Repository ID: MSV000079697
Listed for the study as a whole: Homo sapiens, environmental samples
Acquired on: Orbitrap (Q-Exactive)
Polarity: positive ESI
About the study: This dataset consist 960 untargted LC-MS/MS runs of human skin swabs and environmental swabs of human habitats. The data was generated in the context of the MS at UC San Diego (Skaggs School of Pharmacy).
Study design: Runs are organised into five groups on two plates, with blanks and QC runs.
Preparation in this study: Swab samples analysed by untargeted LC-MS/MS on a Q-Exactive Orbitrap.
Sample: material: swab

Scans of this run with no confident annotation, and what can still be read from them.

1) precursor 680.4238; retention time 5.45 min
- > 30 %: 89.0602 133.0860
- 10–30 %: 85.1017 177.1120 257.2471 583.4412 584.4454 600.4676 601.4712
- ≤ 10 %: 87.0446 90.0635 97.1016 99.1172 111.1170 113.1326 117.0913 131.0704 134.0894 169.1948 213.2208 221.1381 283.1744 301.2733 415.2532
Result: [M+NH4]+ of C30H62O13S; a weak lead is CCCCCCCCCCCCOCCOCCOCCOCCOCCOCCOCCOCCOCCOS(=O)(=O)O or something close to it. Class: Organic sulfuric acids and derivatives.
Peaks:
  85.1017 C6H13+
  87.0446 C4H7O2+
  89.0602 C4H9O2+
  117.0913 C6H13O2+
  133.0860 C6H13O3+
  177.1120 C8H17O4+
  221.1381 C10H21O5+
  257.2471 C16H33O2+
  301.2733 C18H37O3+
  415.2532 C18H39O10+
  583.4412 C30H63O10+ (loss of H3NO3S)
Possible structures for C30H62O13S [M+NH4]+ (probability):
  0.53 CCCCCCCCCCCCOCCOCCOCCOCCOCCOCCOCCOCCOCCOS(=O)(=O)O
  0.47 none of these

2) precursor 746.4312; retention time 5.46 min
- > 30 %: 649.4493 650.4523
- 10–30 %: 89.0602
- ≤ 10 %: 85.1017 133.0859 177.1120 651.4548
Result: Ion formula probably C32H69NNaO14S+. This ion alone may not settle the call.
Peaks:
  89.0602 C4H9O2+
  133.0859 C6H13O3+
  649.4493 C32H66NaO11+ (loss of H3NO3S)

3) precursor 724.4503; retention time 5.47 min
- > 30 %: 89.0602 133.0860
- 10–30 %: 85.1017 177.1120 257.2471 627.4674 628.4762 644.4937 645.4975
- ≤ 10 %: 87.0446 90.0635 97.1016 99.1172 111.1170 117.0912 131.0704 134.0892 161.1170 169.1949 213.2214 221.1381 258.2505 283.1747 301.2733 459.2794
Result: [M+NH4]+ of C32H66O14S; a weak lead is CCCCCCCCCCCCOCCOCCOCCOCCOCCOCCOCCOCCOCCOCCOS(=O)(=O)O or something close to it. Class: Organic sulfuric acids and derivatives.
Peaks:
  85.1017 C6H13+
  87.0446 C4H7O2+
  89.0602 C4H9O2+
  117.0912 C6H13O2+
  133.0860 C6H13O3+
  177.1120 C8H17O4+
  221.1381 C10H21O5+
  257.2471 C16H33O2+
  301.2733 C18H37O3+
  459.2794 C20H43O11+
  627.4674 C32H67O11+ (loss of H3NO3S)
Possible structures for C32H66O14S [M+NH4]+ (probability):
  0.65 CCCCCCCCCCCCOCCOCCOCCOCCOCCOCCOCCOCCOCCOCCOS(=O)(=O)O
  0.35 none of these

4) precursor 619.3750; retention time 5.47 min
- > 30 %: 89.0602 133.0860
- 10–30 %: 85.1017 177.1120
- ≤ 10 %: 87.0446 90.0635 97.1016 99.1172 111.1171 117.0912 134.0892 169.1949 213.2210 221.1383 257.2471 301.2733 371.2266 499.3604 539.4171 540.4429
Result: Ion formula probably C28H59O12S+. A better scan would help confirm this.
Peaks:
  85.1017 C6H13+
  87.0446 C4H7O2+
  89.0602 C4H9O2+
  117.0912 C6H13O2+
  133.0860 C6H13O3+
  177.1120 C8H17O4+
  257.2471 C16H33O2+
  539.4171 C28H59O9+ (loss of SO3)
Possible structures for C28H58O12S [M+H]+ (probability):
  0.37 CCCCCCCCCCCCOCCOCCOCCOCCOCCOCCOCCOCCOS(=O)(=O)O
  0.63 none of these

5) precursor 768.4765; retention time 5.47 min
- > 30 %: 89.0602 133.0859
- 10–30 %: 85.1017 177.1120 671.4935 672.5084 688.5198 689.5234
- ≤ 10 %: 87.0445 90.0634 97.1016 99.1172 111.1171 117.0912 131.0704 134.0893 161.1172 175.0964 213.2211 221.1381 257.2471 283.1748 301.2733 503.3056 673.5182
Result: Ion C34H74NO15S+, likely [M+NH4]+ of C34H70O15S; structure open.
Peaks:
  85.1017 C6H13+
  87.0445 C4H7O2+
  89.0602 C4H9O2+
  97.1016 C7H13+
  117.0912 C6H13O2+
  133.0859 C6H13O3+
  177.1120 C8H17O4+
  221.1381 C10H21O5+
  257.2471 C16H33O2+
  301.2733 C18H37O3+
  671.4935 C34H71O12+ (loss of H3NO3S)
Possible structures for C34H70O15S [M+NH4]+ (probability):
  0.47 CCCCCCCCCCCCOCCOCCOCCOCCOCCOCCOCCOCCOCCOCCOCCOS(=O)(=O)O
  0.53 none of these

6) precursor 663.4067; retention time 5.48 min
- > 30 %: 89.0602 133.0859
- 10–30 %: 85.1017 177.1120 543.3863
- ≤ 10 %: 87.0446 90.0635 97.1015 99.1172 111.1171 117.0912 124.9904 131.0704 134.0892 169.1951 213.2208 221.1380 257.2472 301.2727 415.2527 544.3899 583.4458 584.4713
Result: Ion formula probably C32H64KO11+. This ion alone may not settle the call.
Peaks:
  85.1017 C6H13+
  87.0446 C4H7O2+
  89.0602 C4H9O2+
  97.1015 C7H13+
  117.0912 C6H13O2+
  133.0859 C6H13O3+
  177.1120 C8H17O4+
  221.1380 C10H21O5+
  257.2472 C16H33O2+

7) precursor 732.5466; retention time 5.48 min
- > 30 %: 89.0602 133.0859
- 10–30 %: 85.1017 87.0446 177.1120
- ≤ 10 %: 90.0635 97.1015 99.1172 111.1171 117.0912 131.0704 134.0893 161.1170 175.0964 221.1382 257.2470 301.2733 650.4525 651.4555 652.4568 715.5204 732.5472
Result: [M+NH4]+ of C36H74O13; a weak lead is CCCCCCCCCCCCOCCOCCOCCOCCOCCOCCOCCOCCOCCOCCOCCOCCO or something close to it. Class: Organooxygen compounds.
Peaks:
  85.1017 C6H13+
  87.0446 C4H7O2+
  89.0602 C4H9O2+
  117.0912 C6H13O2+
  133.0859 C6H13O3+
  177.1120 C8H17O4+
  257.2470 C16H33O2+
  732.5472 precursor
Possible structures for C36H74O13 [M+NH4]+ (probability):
  0.54 CCCCCCCCCCCCOCCOCCOCCOCCOCCOCCOCCOCCOCCOCCOCCOCCO
  0.46 none of these

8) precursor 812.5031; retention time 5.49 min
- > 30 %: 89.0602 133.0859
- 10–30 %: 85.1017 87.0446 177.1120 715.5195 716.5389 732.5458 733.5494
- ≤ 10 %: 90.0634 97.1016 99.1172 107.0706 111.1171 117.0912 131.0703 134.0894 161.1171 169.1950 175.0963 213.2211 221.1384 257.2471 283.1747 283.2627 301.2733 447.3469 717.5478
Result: [M+NH4]+ of C36H74O16S; a weak lead is CCCCCCCCCCCCOCCOCCOCCOCCOCCOCCOCCOCCOCCOCCOCCOCCOS(=O)(=O)O or something close to it.
Peaks:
  85.1017 C6H13+
  87.0446 C4H7O2+
  89.0602 C4H9O2+
  97.1016 C7H13+
  117.0912 C6H13O2+
  133.0859 C6H13O3+
  177.1120 C8H17O4+
  221.1384 C10H21O5+
  257.2471 C16H33O2+
  283.2627 C18H35O2+
  301.2733 C18H37O3+
  715.5195 C36H75O13+ (loss of H3NO3S)
Possible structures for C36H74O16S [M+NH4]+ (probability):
  0.54 CCCCCCCCCCCCOCCOCCOCCOCCOCCOCCOCCOCCOCCOCCOCCOCCOS(=O)(=O)O
  0.46 none of these

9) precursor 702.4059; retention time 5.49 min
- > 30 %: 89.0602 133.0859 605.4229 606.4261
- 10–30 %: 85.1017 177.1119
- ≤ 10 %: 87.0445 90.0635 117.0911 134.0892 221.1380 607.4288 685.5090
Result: Ion formula probably C30H65NNaO13S+. This ion alone may not settle the call.
Peaks:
  85.1017 C6H13+
  87.0445 C4H7O2+
  89.0602 C4H9O2+
  117.0911 C6H13O2+
  133.0859 C6H13O3+
  177.1119 C8H17O4+
  605.4229 C30H62NaO10+ (loss of H3NO3S)

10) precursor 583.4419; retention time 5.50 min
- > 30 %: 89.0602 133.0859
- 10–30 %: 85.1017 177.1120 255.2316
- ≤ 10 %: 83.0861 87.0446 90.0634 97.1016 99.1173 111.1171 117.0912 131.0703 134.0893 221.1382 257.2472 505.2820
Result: [M+H]+ of C30H62O10; probably Polidocanol, CCCCCCCCCCCCOCCOCCOCCOCCOCCOCCOCCOCCOCCO or a near isomer. Class: Organooxygen compounds.
Peaks:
  85.1017 C6H13+
  87.0446 C4H7O2+
  89.0602 C4H9O2+
  117.0912 C6H13O2+
  133.0859 C6H13O3+
  177.1120 C8H17O4+
  255.2316 C16H31O2+
Possible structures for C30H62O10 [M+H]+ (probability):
  0.83 Polidocanol, CCCCCCCCCCCCOCCOCCOCCOCCOCCOCCOCCOCCOCCO
  0.17 none of these

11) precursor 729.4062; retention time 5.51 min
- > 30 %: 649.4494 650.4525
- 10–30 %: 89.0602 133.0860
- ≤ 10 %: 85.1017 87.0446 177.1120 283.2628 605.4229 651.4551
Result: [M+Na]+ of C32H66O14S; a weak lead is CCCCCCCCCCCCOCCOCCOCCOCCOCCOCCOCCOCCOCCOCCOS(=O)(=O)O or something close to it.
Peaks:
  89.0602 C4H9O2+
  133.0860 C6H13O3+
  283.2628 C18H35O2+
  605.4229 C30H62NaO10+
  649.4494 C32H66NaO11+ (loss of SO3)
Possible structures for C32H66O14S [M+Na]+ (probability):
  0.69 CCCCCCCCCCCCOCCOCCOCCOCCOCCOCCOCCOCCOCCOCCOS(=O)(=O)O
  0.31 none of these

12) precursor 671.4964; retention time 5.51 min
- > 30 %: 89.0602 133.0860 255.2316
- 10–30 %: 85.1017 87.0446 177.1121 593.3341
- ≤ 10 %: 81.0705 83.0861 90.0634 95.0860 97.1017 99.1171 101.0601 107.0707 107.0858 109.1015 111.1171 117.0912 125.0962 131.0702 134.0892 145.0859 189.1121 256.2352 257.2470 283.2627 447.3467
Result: Ion C34H71O12+, likely [M+H]+ of C34H70O12; structure open. Class: Organooxygen compounds.
Peaks:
  85.1017 C6H13+
  87.0446 C4H7O2+
  89.0602 C4H9O2+
  97.1017 C7H13+
  117.0912 C6H13O2+
  133.0860 C6H13O3+
  177.1121 C8H17O4+
  255.2316 C16H31O2+
Possible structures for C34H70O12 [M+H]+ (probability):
  0.40 CCCCCCCCCCCCOCCOCCOCCOCCOCCOCCOCCOCCOCCOCCOCCO
  0.60 none of these

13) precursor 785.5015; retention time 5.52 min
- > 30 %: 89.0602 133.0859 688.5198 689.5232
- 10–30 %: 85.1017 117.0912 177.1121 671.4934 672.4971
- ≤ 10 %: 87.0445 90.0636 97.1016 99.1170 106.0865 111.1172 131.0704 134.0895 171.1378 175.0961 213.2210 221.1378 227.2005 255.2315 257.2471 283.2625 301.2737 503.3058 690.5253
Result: Small ions: 133.0859 C6H13O3+, 117.0912 C6H13O2+, 89.0602 C4H9O2+, 87.0445 C4H7O2+, 85.1017 C6H13+. Commonly read as 133.0859 (polyethylene glycol unit), 89.0602 (polyethylene glycol unit), though other structures fit.

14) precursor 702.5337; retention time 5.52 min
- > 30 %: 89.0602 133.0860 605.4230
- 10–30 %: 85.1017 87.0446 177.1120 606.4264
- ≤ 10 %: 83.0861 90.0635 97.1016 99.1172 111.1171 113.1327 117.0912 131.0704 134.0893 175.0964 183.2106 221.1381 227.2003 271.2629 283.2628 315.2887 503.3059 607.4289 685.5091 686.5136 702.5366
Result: [M+NH4]+ of C35H72O12; a weak lead is CCCCCCCCCCCCCOCCOCCOCCOCCOCCOCCOCCOCCOCCOCCOCCO or something close to it. Class: Organooxygen compounds.
Peaks:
  85.1017 C6H13+
  87.0446 C4H7O2+
  89.0602 C4H9O2+
  111.1171 C8H15+
  117.0912 C6H13O2+
  133.0860 C6H13O3+
  177.1120 C8H17O4+
  221.1381 C10H21O5+
  271.2629 C17H35O2+
  283.2628 C18H35O2+
  315.2887 C19H39O3+
  685.5091 C35H73O12+ (loss of NH3)
  702.5366 precursor
Possible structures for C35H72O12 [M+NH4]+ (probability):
  0.32 CCCCCCCCCCCCCOCCOCCOCCOCCOCCOCCOCCOCCOCCOCCOCCO
  0.04 CC(C)CCCCCCCCCCOCCOCCOCCOCCOCCOCCOCCOCCOCCOCCOCCO
  0.64 none of these

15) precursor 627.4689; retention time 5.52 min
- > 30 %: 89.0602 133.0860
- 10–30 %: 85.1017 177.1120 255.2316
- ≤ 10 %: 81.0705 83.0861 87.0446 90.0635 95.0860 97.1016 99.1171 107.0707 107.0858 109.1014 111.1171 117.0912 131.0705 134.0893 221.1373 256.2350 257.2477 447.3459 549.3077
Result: [M+H]+ of C32H66O11; a weak lead is CCCCCCCCCCCCOCCOCCOCCOCCOCCOCCOCCOCCOCCOCCO or something close to it. Class: Organooxygen compounds.
Peaks:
  85.1017 C6H13+
  87.0446 C4H7O2+
  89.0602 C4H9O2+
  97.1016 C7H13+
  117.0912 C6H13O2+
  133.0860 C6H13O3+
  177.1120 C8H17O4+
  255.2316 C16H31O2+
Possible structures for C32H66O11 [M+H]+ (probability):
  0.55 CCCCCCCCCCCCOCCOCCOCCOCCOCCOCCOCCOCCOCCOCCO
  0.45 none of these

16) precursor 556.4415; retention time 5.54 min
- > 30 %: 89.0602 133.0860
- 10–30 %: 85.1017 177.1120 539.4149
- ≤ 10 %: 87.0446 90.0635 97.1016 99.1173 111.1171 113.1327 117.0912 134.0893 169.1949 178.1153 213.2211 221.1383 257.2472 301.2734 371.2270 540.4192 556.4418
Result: [M+NH4]+ of C28H58O9; a weak lead is Octaethylene glycol monododecyl ether, CCCCCCCCCCCCOCCOCCOCCOCCOCCOCCOCCOCCO or something close to it. Class: Organooxygen compounds.
Peaks:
  85.1017 C6H13+
  87.0446 C4H7O2+
  89.0602 C4H9O2+
  97.1016 C7H13+
  117.0912 C6H13O2+
  133.0860 C6H13O3+
  177.1120 C8H17O4+
  257.2472 C16H33O2+
  301.2734 C18H37O3+
  371.2270 C16H35O9+
  539.4149 C28H59O9+ (loss of NH3)
  556.4418 precursor
Possible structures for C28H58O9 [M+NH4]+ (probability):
  0.58 Octaethylene glycol monododecyl ether, CCCCCCCCCCCCOCCOCCOCCOCCOCCOCCOCCOCCO
  0.42 none of these

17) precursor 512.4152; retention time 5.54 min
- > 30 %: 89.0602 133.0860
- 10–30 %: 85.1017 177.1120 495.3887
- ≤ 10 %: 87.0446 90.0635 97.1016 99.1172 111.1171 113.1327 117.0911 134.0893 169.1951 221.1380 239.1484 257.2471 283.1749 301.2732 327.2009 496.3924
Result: [M+NH4]+ of C26H54O8; probably Dodecylheptaglycol, CCCCCCCCCCCCOCCOCCOCCOCCOCCOCCOCCO or a near isomer. Class: Organooxygen compounds.
Peaks:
  85.1017 C6H13+
  89.0602 C4H9O2+
  117.0911 C6H13O2+
  133.0860 C6H13O3+
  177.1120 C8H17O4+
  257.2471 C16H33O2+
  327.2009 C14H31O8+
  495.3887 C26H55O8+ (loss of NH3)
Possible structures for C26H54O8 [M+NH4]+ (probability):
  0.70 Dodecylheptaglycol, CCCCCCCCCCCCOCCOCCOCCOCCOCCOCCOCCO
  0.30 none of these

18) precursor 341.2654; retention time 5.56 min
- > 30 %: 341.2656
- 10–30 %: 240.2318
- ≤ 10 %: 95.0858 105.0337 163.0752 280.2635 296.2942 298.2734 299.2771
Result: The ion is C18H38NaO4+. This ion alone may not settle the call.

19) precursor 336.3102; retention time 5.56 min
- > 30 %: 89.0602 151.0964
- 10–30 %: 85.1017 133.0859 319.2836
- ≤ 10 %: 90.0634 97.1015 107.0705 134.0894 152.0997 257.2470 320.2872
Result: [M+NH4]+ of C18H38O4; probably Triethylene Glycol Monododecyl Ether, CCCCCCCCCCCCOCCOCCOCCO or a near isomer. Class: Organooxygen compounds.
Peaks:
  85.1017 C6H13+
  107.0705 C4H11O3+
  151.0964 C6H15O4+
  319.2836 C18H39O4+ (loss of NH3)
Possible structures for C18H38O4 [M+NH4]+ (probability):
  0.72 Triethylene Glycol Monododecyl Ether, CCCCCCCCCCCCOCCOCCOCCO
  0.06 2-[2-[2-(10-methylundecoxy)ethoxy]ethoxy]ethanol, CC(C)CCCCCCCCCOCCOCCOCCO
  0.05 2-[2-[2-(3-methylundecoxy)ethoxy]ethoxy]ethanol, CCCCCCCCC(C)CCOCCOCCOCCO
  0.04 2-[2-[2-(9-methylundecoxy)ethoxy]ethoxy]ethanol, CCC(C)CCCCCCCCOCCOCCOCCO
  0.03 2-[2-[2-(5-methylundecoxy)ethoxy]ethoxy]ethanol, CCCCCCC(C)CCCCOCCOCCOCCO
  0.10 none of these
